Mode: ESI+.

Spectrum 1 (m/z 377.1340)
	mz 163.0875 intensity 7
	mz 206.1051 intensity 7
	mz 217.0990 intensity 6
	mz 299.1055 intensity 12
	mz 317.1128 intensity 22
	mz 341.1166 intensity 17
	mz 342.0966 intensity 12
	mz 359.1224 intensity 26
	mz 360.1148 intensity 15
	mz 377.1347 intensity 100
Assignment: Ion formula probably C18H21N2O7+. tR 0.3 min.

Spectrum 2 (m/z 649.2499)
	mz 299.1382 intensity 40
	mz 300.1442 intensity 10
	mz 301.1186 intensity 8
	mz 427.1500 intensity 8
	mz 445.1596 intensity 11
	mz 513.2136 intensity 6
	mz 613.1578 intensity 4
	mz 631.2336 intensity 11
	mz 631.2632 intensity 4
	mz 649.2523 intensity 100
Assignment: Ion formula probably C33H37N4O10+. Another ion of the same compound would help confirm this. tR 0.4 min.

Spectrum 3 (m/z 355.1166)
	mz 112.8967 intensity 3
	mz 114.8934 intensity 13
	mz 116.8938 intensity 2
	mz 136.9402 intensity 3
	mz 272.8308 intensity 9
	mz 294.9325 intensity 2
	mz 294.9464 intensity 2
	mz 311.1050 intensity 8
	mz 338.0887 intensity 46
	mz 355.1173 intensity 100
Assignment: Formula candidates: C12H23N2O8S+, score 0.20. tR 0.4 min.

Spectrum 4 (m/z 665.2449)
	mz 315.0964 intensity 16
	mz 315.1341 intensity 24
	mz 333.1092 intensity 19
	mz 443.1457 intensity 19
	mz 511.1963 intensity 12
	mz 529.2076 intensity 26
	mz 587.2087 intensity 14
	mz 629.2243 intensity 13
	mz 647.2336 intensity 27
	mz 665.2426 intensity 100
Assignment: Formula candidates: C33H37N4O11+, score 0.19. Losses from the precursor: H2O to 647.2336, 2 H2O to 629.2243. tR 0.4 min.

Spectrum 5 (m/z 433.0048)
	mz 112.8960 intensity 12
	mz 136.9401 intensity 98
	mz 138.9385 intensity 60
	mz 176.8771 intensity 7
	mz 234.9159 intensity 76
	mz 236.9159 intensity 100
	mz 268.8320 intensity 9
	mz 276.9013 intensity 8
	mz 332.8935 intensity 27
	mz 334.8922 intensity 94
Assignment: Reads as inorganic or metal-containing ion. tR 0.4 min.

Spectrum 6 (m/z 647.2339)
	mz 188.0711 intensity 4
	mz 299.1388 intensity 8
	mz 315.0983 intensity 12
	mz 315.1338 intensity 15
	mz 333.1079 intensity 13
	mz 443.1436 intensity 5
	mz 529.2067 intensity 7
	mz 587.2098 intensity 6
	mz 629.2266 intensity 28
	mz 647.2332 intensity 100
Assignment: Formula candidates: C33H35N4O10+, score 0.67. Top candidate: [M+H]+ of C33H34N4O10. tR 0.4 min.

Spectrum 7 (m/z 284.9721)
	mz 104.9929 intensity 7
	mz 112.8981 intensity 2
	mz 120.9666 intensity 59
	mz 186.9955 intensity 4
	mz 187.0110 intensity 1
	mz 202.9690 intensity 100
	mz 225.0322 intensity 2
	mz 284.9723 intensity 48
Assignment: Reads as inorganic or metal-containing ion. tR 0.4 min.

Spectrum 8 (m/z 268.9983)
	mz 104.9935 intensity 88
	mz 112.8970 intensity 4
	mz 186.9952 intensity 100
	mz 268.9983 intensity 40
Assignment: Likely salt cluster ion: C6H9O6Na4+. tR 0.4 min.

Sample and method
Organism: Homo sapiens
Sample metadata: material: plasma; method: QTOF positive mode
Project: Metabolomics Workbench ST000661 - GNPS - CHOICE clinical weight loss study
